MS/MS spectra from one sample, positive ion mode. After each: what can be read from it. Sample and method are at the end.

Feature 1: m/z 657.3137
++++ > 50 %: 263.1026 [C13H15N2O4+]	428.1811 [C22H26N3O6+]	565.2655 [C30H37N4O7+ (C3H8O3 lost)]	609.2916 [C32H41N4O8+ (CH4O2 lost)]	627.3022 [C32H43N4O9+ (CH2O lost)]
+++ 15–50 %: 166.0863 [C9H12NO2+]	183.1127 [C9H15N2O2+]	279.1341 [C14H19N2O4+]	289.1186 [C15H17N2O4+]	307.1290 [C15H19N2O5+]	402.2029 [C21H28N3O5+]	418.1974 [C21H28N3O6+]	430.1975 [C22H28N3O6+]	454.1967 [C24H28N3O6+]	462.2238 [C23H32N3O7+]	474.2236 [C24H32N3O7+]	591.2806 [C32H39N4O7+ (CH6O3 lost)]	595.2772 [C31H39N4O8+ (C2H6O2 lost)]	639.3023 [C33H43N4O9+ (H2O lost)]
++ 4–15 %: 245.0919 [C13H13N2O3+]	248.0915 [C13H14NO4+]	265.1178 [C13H17N2O4+]	309.1449 [C15H21N2O5+]	358.1767 [C19H24N3O4+]	384.1913 [C21H26N3O4+]	400.1873 [C21H26N3O5+]	410.1690 [C19H26N2O8+•]	442.2405 [C17H36N3O10+]	444.2208	519.2584 [C28H39O9+]	537.2723	563.2875 [C31H39N4O6+ (C2H6O4 lost)]	573.2703	583.2759 [C30H39N4O8+ (C3H6O2 lost)]	593.2963 [C32H41N4O7+ (CH2O2 + H2O lost)]	621.2900
Identity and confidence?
Ion C33H45N4O10+, likely [M+H]+ of C33H44N4O10; structure open. Confidence 0.75. It comes off at 4.2 min.

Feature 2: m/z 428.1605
++++ > 50 %: 182.0496 [C6H8N5S+]	266.1071 [C11H16N5OS+]
+++ 15–50 %: 248.0965 [C11H14N5S+]	428.1546
What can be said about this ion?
Ion C17H26N5O6S+, likely [M+H]+ of C17H25N5O6S; structure open. Confidence 0.79. It comes off at 4.1 min.
Structure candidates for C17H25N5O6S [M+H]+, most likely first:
CSc1nc(NCC=C(C)COC2OC(CO)C(O)C(O)C2O)c2[nH]cnc2n1 (in silico), p=0.11
not listed, p=0.89

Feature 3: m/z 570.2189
++++ > 50 %: 201.0546 [C12H9O3+]	219.0660 [C12H11O4+]	249.1121 [C14H17O4+]	325.1071
+++ 15–50 %: 137.0598 [C8H9O2+]	163.0753 [C10H11O2+]	167.0705 [C9H11O3+]	177.0548 [C10H9O3+]	219.1012 [C13H15O3+]	323.0918	343.1179 [C19H19O6+]	355.1173
++ 4–15 %: 85.0288 [C4H5O2+]	127.0391 [C6H7O3+]	147.0440 [C9H7O2+]	149.0598 [C9H9O2+]	150.0675	151.0755 [C9H11O2+]	161.0600 [C10H9O2+]	162.0680 [C10H10O2+•]	165.0546 [C9H9O3+]	175.0387 [C10H7O3+]	179.0709 [C10H11O3+]	189.0907 [C12H13O2+]	191.0707 [C11H11O3+]	193.0504 [C10H9O4+]	229.0856 [C14H13O3+]	231.0649 [C13H11O4+]	233.0799	236.8281	293.0787	311.1146	337.1071
What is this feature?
Ion C26H36NO13+, likely [M+NH4]+ of C26H32O13; structure open. Confidence 0.95. It comes off at 4.1 min.
Structure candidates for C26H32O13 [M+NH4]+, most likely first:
COc1cc(C=CC(=O)O)ccc1OC(CO)C(O)c1ccc(OC2OC(CO)C(O)C(O)C2O)c(OC)c1, p=0.08
COc1cc(C(OC2OC(CO)C(O)C(O)C2O)C(CO)Oc2ccc(C=CC(=O)O)cc2OC)ccc1O (in silico), p=0.05
not listed, p=0.87

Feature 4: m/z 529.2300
++++ > 50 %: 322.1397 [C15H20N3O5+]	348.1197 [C16H18N3O6+]	366.1655 [C17H24N3O6+]	392.1462 [C18H22N3O7+]
+++ 15–50 %: 164.0704 [C9H10NO2+]	305.1143 [C15H17N2O5+]	485.2043 [C24H29N4O7+ (C2H4O lost)]
++ 4–15 %: 83.0156	97.9682	277.1181 [C14H17N2O4+]	289.0822 [C14H13N2O5+]	303.0993	304.1214 [C19H16N2O2+•]	330.0999	333.1065	345.2540	347.1240 [C17H19N2O6+]	348.1577	349.1387 [C17H21N2O6+]	375.1178	395.0074	432.4481	466.2030	511.2280
What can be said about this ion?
Ion C26H33N4O8+, likely [M+H]+ of C26H32N4O8; structure open. Confidence 0.77. It comes off at 4.1 min.

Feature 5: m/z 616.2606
++++ > 50 %: 209.0809 [C11H13O4+]
+++ 15–50 %: 161.0597 [C10H9O2+]	181.0860 [C10H13O3+]	193.0861 [C11H13O3+]
++ 4–15 %: 149.0599 [C9H9O2+]	177.0547 [C10H9O3+]	191.0703 [C11H11O3+]
What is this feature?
[M+NH4]+ of C28H38O14; a weak lead is COc1cc(C=CCO)cc(OC)c1OC(CO)C(O)c1cc(OC)c(OC2OC(CO)C(O)C(O)C2O)c(OC)c1 or something close to it. Likely class: Lignan glycosides. Confidence 0.52. It comes off at 4.2 min.
Structure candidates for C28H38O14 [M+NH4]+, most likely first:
COc1cc(C=CCO)cc(OC)c1OC(CO)C(O)c1cc(OC)c(OC2OC(CO)C(O)C(O)C2O)c(OC)c1, p=0.11
COc1cc(C(O)C(COC2OC(CO)C(O)C(O)C2O)Oc2c(OC)cc(C=CCO)cc2OC)cc(OC)c1O, p=0.09
COc1cc(C(O)C(CO)Oc2c(OC)cc(C=CCOC3OC(CO)C(O)C(O)C3O)cc2OC)cc(OC)c1O, p=0.04
COc1cc(C(O)C(COC2C(O)OC(CO)C(O)C2O)Oc2c(OC)cc(C=CCO)cc2OC)cc(OC)c1O, p=0.03
not listed, p=0.73

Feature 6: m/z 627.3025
++++ > 50 %: 166.0862 [C9H12NO2+]	444.2134 [C23H30N3O6+]	609.2908 [C32H41N4O8+ (H2O lost)]	627.3029 [C32H43N4O9+ (precursor)]
+++ 15–50 %: 307.1286 [C15H19N2O5+]	333.0614	462.2230 [C23H32N3O7+]
++ 4–15 %: 183.1126 [C9H15N2O2+]	263.1010	289.1185 [C15H17N2O4+]	291.1381 [C20H19O2+]	331.1294 [C17H19N2O5+]	381.1825	399.1920 [C22H27N2O5+]	418.1991	426.2012	427.1872 [C23H27N2O6+]	445.1965 [C23H29N2O7+]	474.2255	496.2068 [C26H30N3O7+]	591.2845	610.2739
+ ≤ 4 %: 248.0903	305.7939	400.1879 [C21H26N3O5+]	486.2252	563.2901	581.3035
Which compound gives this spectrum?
Tentative composition C32H43N4O9+. Confidence 0.51. It comes off at 4.2 min.

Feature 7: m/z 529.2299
++++ > 50 %: 322.1397 [C15H20N3O5+]	348.1190 [C16H18N3O6+]	366.1660 [C17H24N3O6+]	392.1453 [C18H22N3O7+]
+++ 15–50 %: 164.0706 [C9H10NO2+]	277.1184 [C14H17N2O4+]	303.0983 [C15H15N2O5+]	305.1133 [C15H17N2O5+]	330.0967 [C17H16NO6+]	375.1191 [C18H19N2O7+]	485.2032 [C24H29N4O7+ (C2H4O lost)]	529.2278 [C26H33N4O8+ (precursor)]
++ 4–15 %: 209.0921 [C10H13N2O3+]	259.1080 [C14H15N2O3+]	263.1032 [C13H15N2O4+]	289.0819 [C14H13N2O5+]	304.1191 [C16H18NO5+]	331.0919 [C16H15N2O6+]	347.1248 [C17H19N2O6+]	348.1562 [C17H22N3O5+]	349.1392 [C17H21N2O6+]	466.1949	467.1850	511.2167	512.2017 [C26H30N3O8+ (NH3 lost)]
Which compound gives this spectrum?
Ion C26H33N4O8+, likely [M+H]+ of C26H32N4O8; structure open. Confidence 0.77. It comes off at 4.1 min.

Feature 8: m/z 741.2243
++++ > 50 %: 287.0550 [C15H11O6+]
+++ 15–50 %: 85.0290 [C4H5O2+]
++ 4–15 %: 71.0498 [C4H7O+]	129.0548 [C6H9O3+]	433.1131 [C21H21O10+]
Best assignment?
[M+H]+ of C33H40O19; a weak lead is CC1OC(Oc2c(-c3ccc(O)cc3)oc3cc(OC4OC(CO)C(O)C(O)C4OC4OC(C)C(O)C(O)C4O)cc(O)c3c2=O)C(O)C(O)C1O or something close to it. Confidence 0.53. It comes off at 4.2 min.
Structure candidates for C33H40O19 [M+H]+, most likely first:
Kaempferol-3-Glucoside-2''-Rhamnoside-7-Rhamnoside, CC1OC(Oc2cc(O)c3c(=O)c(OC4OC(CO)C(O)C(O)C4OC4OC(C)C(O)C(O)C4O)c(-c4ccc(O)cc4)oc3c2)C(O)C(O)C1O, p=0.16
CC1OC(Oc2cc(O)c3c(=O)c(OC4OC(C)C(O)C(O)C4OC4OC(CO)C(O)C(O)C4O)c(-c4ccc(O)cc4)oc3c2)C(O)C(O)C1O, p=0.10
CC1OC(Oc2c(-c3ccc(O)cc3)oc3cc(OC4OC(CO)C(O)C(O)C4OC4OC(C)C(O)C(O)C4O)cc(O)c3c2=O)C(O)C(O)C1O, p=0.09
CC1OC(Oc2cc(O)c3c(=O)c(OC4OC(C)C(OC5OC(CO)C(O)C(O)C5O)C(O)C4O)c(-c4ccc(O)cc4)oc3c2)C(O)C(O)C1O, p=0.08
not listed, p=0.57

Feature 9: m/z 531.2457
++++ > 50 %: 322.1394 [C15H20N3O5+]	487.2187 [C24H31N4O7+ (C2H4O lost)]
+++ 15–50 %: 166.0860 [C9H12NO2+]	279.1334 [C14H19N2O4+]	305.1139 [C15H17N2O5+]	348.1189 [C16H18N3O6+]	366.1656 [C17H24N3O6+]	469.2030	514.2156	531.2463 [C26H35N4O8+ (precursor)]
++ 4–15 %: 124.0762 [C7H10NO+]	259.1085 [C14H15N2O3+]	261.1232 [C14H17N2O3+]	263.1029 [C13H15N2O4+]	277.1173	303.0989	304.1249 [C24H16+•]	331.1286 [C17H19N2O5+]	348.1561 [C17H22N3O5+]	349.1404 [C17H21N2O6+]	392.1455 [C18H22N3O7+]	424.1874 [C23H26N3O5+]	468.2110	470.1928 [C24H28N3O7+ (C2H7NO lost)]	480.6600	495.2177	513.2322
Identity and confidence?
Ion C26H35N4O8+, likely [M+H]+ of C26H34N4O8; structure open. Confidence 0.86. It comes off at 4.1 min.

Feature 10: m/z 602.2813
++++ > 50 %: 167.0703 [C9H11O3+]
+++ 15–50 %: 163.0754 [C10H11O2+]	193.0860 [C11H13O3+]	355.1538	387.1799	405.1906 [C22H29O7+]
++ 4–15 %: 177.0910 [C11H13O2+]	179.0701 [C10H11O3+]	181.0860 [C10H13O3+]	233.1172 [C14H17O3+]	237.1121 [C13H17O4+]	249.1116 [C14H17O4+]	250.1153	251.1172	323.1288 [C20H19O4+]
What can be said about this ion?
[M+NH4]+ of C28H40O13; a weak lead is COc1cc(CC(CO)C(COC2OC(CO)C(O)C(O)C2O)Cc2cc(OC)c(O)c(OC)c2)cc(OC)c1O or something close to it. Likely class: Lignan glycosides. Confidence 0.51. It comes off at 4.2 min.
Structure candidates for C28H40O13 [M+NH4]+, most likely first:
COc1cc(CC(CO)C(COC2OC(CO)C(O)C(O)C2O)Cc2cc(OC)c(O)c(OC)c2)cc(OC)c1O, p=0.23
COCC(Cc1cc(OC)c(O)c(OC)c1)C(COC1OC(CO)C(O)C(O)C1O)Cc1cc(O)c(O)c(OC)c1, p=0.04
COc1cc(CC(CO)C(CO)Cc2cc(OC)c(OC3OC(CO)C(O)C(O)C3O)c(OC)c2)cc(OC)c1O, p=0.03
not listed, p=0.70

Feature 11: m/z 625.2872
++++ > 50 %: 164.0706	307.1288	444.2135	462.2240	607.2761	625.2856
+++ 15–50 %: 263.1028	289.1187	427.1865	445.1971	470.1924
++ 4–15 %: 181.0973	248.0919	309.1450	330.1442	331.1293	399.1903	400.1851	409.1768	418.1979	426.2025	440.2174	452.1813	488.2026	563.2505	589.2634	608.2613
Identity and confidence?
Neutral losses: NH3 to 608.2613, H2O to 607.2761. Formula candidates: C32H41N4O9+ (97% of fragment height). Top candidate: [M+H]+ of C32H40N4O9. Assuming C32H41N4O9+: main product ions: 608.2613 C32H38N3O9+, 607.2761 C32H39N4O8+, 563.2505 C30H35N4O7+, 488.2026 C24H30N3O8+, 470.1924 C24H28N3O7+, 462.2240 C23H32N3O7+, 452.1813 C24H26N3O6+, 445.1971 C23H29N2O7+, 444.2135 C23H30N3O6+, 440.2174 C24H30N3O5+, 427.1865 C23H27N2O6+, 426.2025 C23H28N3O5+, 418.1979 C21H28N3O6+, 409.1768 C23H25N2O5+, 331.1293 C17H19N2O5+, 330.1442 C17H20N3O4+, 309.1450 C15H21N2O5+, 307.1288 C15H19N2O5+, 289.1187 C15H17N2O4+, 263.1028 C13H15N2O4+, 248.0919 C13H14NO4+, 181.0973 C9H13N2O2+, 164.0706 C9H10NO2+. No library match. It comes off at 4.2 min.

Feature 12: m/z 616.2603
++++ > 50 %: 209.0809 [C11H13O4+]
+++ 15–50 %: 181.0860 [C10H13O3+]	193.0857 [C11H13O3+]
++ 4–15 %: 85.0292 [C4H5O2+]	145.0497 [C6H9O4+]	149.0600 [C9H9O2+]	161.0603 [C10H9O2+]	167.0705 [C9H11O3+]	177.0546 [C10H9O3+]	183.0654 [C9H11O4+]	191.0698 [C11H11O3+]
What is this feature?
[M+NH4]+ of C28H38O14; a weak lead is COc1cc(C=CCO)cc(OC)c1OC(CO)C(O)c1cc(OC)c(OC2OC(CO)C(O)C(O)C2O)c(OC)c1 or something close to it. Likely class: Lignan glycosides. Confidence 0.52. It comes off at 4.2 min.
Structure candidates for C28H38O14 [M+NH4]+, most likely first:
COc1cc(C=CCO)cc(OC)c1OC(CO)C(O)c1cc(OC)c(OC2OC(CO)C(O)C(O)C2O)c(OC)c1, p=0.11
COc1cc(C(O)C(COC2OC(CO)C(O)C(O)C2O)Oc2c(OC)cc(C=CCO)cc2OC)cc(OC)c1O, p=0.09
COc1cc(C(O)C(CO)Oc2c(OC)cc(C=CCOC3OC(CO)C(O)C(O)C3O)cc2OC)cc(OC)c1O, p=0.04
COc1cc(C(O)C(COC2C(O)OC(CO)C(O)C2O)Oc2c(OC)cc(C=CCO)cc2OC)cc(OC)c1O, p=0.03
not listed, p=0.73

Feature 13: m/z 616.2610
++++ > 50 %: 209.0809 [C11H13O4+]
+++ 15–50 %: 181.0862 [C10H13O3+]
++ 4–15 %: 149.0597 [C9H9O2+]	161.0597 [C10H9O2+]	177.0547 [C10H9O3+]	191.0702 [C11H11O3+]	193.0860 [C11H13O3+]
Which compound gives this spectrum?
[M+NH4]+ of C28H38O14; a weak lead is COc1cc(C=CCO)cc(OC)c1OC(CO)C(O)c1cc(OC)c(OC2OC(CO)C(O)C(O)C2O)c(OC)c1 or something close to it. Likely class: Lignan glycosides. Confidence 0.52. It comes off at 4.1 min.
Structure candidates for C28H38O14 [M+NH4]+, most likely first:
COc1cc(C=CCO)cc(OC)c1OC(CO)C(O)c1cc(OC)c(OC2OC(CO)C(O)C(O)C2O)c(OC)c1, p=0.11
COc1cc(C(O)C(COC2OC(CO)C(O)C(O)C2O)Oc2c(OC)cc(C=CCO)cc2OC)cc(OC)c1O, p=0.09
COc1cc(C(O)C(CO)Oc2c(OC)cc(C=CCOC3OC(CO)C(O)C(O)C3O)cc2OC)cc(OC)c1O, p=0.04
COc1cc(C(O)C(COC2C(O)OC(CO)C(O)C2O)Oc2c(OC)cc(C=CCO)cc2OC)cc(OC)c1O, p=0.03
not listed, p=0.73

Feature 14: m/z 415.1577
++++ > 50 %: 415.1567 [C17H28NaO10+ (precursor)]
+++ 15–50 %: 287.0374 [C9H12NaO9+]	345.0791 [C12H18NaO10+ (C5H10 lost)]	347.0947 [C12H20NaO10+ (C5H8 lost)]	371.1672 [C16H28NaO8+ (CO2 lost)]
++ 4–15 %: 243.0474 [C8H12NaO7+]
+ ≤ 4 %: 167.1044 [C8H16NaO2+]	201.0373 [C6H10NaO6+]	227.0524 [C8H12NaO6+]	235.1686 [C15H23O2+]	271.0420 [C9H12NaO8+]	283.0784 [C11H16NaO7+]	285.0945 [C11H18NaO7+]	329.1580 [C14H26NaO7+ (C3H2O3 lost)]	353.1557
Which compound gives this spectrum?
Ion C17H28NaO10+, likely [M+Na]+ of C17H28O10; structure open. Confidence 0.74. It comes off at 4.2 min.

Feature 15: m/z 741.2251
++++ > 50 %: 287.0550 [C15H11O6+]
+++ 15–50 %: 85.0289 [C4H5O2+]	303.0500 [C15H11O7+]
++ 4–15 %: 71.0499 [C4H7O+]	127.0391 [C6H7O3+]	129.0546 [C6H9O3+]	145.0494 [C6H9O4+]	433.1117
Best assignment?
[M+H]+ of C33H40O19; a weak lead is CC1OC(Oc2c(-c3ccc(O)cc3)oc3cc(OC4OC(CO)C(O)C(O)C4OC4OC(C)C(O)C(O)C4O)cc(O)c3c2=O)C(O)C(O)C1O or something close to it. Confidence 0.53. It comes off at 4.2 min.
Structure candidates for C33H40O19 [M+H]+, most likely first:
Kaempferol-3-Glucoside-2''-Rhamnoside-7-Rhamnoside, CC1OC(Oc2cc(O)c3c(=O)c(OC4OC(CO)C(O)C(O)C4OC4OC(C)C(O)C(O)C4O)c(-c4ccc(O)cc4)oc3c2)C(O)C(O)C1O, p=0.16
CC1OC(Oc2cc(O)c3c(=O)c(OC4OC(C)C(O)C(O)C4OC4OC(CO)C(O)C(O)C4O)c(-c4ccc(O)cc4)oc3c2)C(O)C(O)C1O, p=0.10
CC1OC(Oc2c(-c3ccc(O)cc3)oc3cc(OC4OC(CO)C(O)C(O)C4OC4OC(C)C(O)C(O)C4O)cc(O)c3c2=O)C(O)C(O)C1O, p=0.09
CC1OC(Oc2cc(O)c3c(=O)c(OC4OC(C)C(OC5OC(CO)C(O)C(O)C5O)C(O)C4O)c(-c4ccc(O)cc4)oc3c2)C(O)C(O)C1O, p=0.08
not listed, p=0.57

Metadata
Source: Asplenium musifolium
Instrument: Orbitrap Fusion
This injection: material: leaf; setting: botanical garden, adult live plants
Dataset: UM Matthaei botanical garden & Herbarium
